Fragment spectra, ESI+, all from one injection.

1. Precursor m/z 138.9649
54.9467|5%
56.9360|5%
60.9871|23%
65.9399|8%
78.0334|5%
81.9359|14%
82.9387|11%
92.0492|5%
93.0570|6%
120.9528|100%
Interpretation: Likely inorganic or metal-containing ion.

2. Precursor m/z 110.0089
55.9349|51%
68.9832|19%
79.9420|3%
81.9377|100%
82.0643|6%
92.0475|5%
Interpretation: Likely inorganic or metal-containing ion.

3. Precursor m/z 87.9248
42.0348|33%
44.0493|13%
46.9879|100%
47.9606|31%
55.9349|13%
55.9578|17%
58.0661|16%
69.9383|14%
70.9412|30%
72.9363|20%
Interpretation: Likely inorganic or metal-containing ion.

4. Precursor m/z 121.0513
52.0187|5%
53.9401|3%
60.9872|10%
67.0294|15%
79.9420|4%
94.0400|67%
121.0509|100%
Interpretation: Precursor loses HCN to 94.0400. [M+H]+ of C5H4N4, probably Purine, c1ncc2nc[nH]c2n1. Likely class: Diazines.
Possible structures for C5H4N4 [M+H]+ (probability): 0.80 Purine, c1ncc2nc[nH]c2n1; 0.04 4-aminopyrimidine-5-carbonitrile, N#Cc1cncnc1N; 0.03 1H-pyrrolo[2,3-d]imidazol-5-imine, N=C1C=c2[nH]cnc2=N1; 0.13 other

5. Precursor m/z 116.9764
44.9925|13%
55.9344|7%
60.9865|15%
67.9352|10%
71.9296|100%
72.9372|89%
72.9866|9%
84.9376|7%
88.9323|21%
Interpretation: Likely inorganic or metal-containing ion.

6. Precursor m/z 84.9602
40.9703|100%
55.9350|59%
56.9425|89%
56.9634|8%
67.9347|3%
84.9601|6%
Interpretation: Likely inorganic or metal-containing ion.

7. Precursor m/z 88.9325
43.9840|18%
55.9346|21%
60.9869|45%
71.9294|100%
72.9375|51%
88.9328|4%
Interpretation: Likely inorganic or metal-containing ion.

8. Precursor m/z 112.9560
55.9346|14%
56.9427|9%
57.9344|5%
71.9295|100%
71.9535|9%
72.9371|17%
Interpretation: Likely inorganic or metal-containing ion.

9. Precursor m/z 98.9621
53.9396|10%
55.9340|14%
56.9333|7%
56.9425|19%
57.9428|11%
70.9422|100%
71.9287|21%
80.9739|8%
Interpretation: Likely inorganic or metal-containing ion.

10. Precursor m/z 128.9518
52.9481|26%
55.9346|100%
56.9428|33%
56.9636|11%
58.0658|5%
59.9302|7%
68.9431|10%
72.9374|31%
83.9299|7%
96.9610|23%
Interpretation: Likely inorganic or metal-containing ion.

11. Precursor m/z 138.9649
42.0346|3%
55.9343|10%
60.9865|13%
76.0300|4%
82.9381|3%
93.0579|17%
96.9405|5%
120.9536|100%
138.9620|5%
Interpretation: Likely inorganic or metal-containing ion.

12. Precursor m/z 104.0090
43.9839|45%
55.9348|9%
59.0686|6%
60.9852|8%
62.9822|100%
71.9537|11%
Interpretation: Likely inorganic or metal-containing ion.

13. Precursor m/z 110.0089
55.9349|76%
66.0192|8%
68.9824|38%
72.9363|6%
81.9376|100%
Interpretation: Likely inorganic or metal-containing ion.

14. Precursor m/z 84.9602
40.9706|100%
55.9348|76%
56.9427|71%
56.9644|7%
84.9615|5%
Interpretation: Likely inorganic or metal-containing ion.

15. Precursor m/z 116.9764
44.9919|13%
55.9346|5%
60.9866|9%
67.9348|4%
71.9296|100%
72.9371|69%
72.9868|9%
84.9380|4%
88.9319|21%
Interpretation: Likely inorganic or metal-containing ion.

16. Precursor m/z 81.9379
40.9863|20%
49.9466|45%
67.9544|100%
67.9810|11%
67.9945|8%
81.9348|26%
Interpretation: Likely inorganic or metal-containing ion. This scan alone may not settle the call.

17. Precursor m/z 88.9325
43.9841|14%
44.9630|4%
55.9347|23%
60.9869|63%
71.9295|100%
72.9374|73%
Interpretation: Likely inorganic or metal-containing ion.

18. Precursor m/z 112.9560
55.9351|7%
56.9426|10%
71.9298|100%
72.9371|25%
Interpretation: Likely inorganic or metal-containing ion.

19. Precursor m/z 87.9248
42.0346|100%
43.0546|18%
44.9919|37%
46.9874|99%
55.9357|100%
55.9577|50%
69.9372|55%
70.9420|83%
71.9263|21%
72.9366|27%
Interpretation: Likely inorganic or metal-containing ion.

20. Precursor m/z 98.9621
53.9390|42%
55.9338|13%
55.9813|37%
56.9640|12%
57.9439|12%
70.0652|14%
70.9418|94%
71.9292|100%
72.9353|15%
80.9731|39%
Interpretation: Likely inorganic or metal-containing ion.

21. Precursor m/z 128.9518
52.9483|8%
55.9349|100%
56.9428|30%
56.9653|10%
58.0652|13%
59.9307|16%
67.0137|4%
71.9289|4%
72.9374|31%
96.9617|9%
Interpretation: Likely inorganic or metal-containing ion.

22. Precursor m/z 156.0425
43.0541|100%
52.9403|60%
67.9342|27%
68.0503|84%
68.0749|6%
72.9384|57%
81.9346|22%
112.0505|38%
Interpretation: Best ion formula, uncertain: C3H11NO4P+. Much of the strong signal is not assigned to this ion.

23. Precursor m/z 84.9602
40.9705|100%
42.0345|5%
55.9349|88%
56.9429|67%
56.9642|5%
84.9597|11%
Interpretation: Likely inorganic or metal-containing ion.

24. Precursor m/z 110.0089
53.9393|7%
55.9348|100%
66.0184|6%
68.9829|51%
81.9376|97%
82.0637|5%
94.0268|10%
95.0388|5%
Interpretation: Likely inorganic or metal-containing ion.

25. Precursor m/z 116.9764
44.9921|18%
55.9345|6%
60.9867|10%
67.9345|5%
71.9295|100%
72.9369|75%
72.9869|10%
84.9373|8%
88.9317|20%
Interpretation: Likely inorganic or metal-containing ion.

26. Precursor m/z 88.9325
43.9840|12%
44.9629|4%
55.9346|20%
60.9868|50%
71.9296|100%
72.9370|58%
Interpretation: Likely inorganic or metal-containing ion.

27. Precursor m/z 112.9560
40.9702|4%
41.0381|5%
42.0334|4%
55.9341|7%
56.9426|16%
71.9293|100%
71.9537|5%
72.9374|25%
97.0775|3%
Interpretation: Likely inorganic or metal-containing ion.

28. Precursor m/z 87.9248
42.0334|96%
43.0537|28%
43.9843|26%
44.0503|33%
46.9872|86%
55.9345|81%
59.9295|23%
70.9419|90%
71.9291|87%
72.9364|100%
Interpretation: Likely inorganic or metal-containing ion.

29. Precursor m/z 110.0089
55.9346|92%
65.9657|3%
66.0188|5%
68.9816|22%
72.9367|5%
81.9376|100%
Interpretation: Likely inorganic or metal-containing ion.

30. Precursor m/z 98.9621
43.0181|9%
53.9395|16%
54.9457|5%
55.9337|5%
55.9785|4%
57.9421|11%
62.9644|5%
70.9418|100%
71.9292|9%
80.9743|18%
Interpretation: Likely inorganic or metal-containing ion.

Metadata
Source: Homo sapiens
Acquired on: 6545 Q-TOF LC/MS
Dose: 30 uL injection
Study: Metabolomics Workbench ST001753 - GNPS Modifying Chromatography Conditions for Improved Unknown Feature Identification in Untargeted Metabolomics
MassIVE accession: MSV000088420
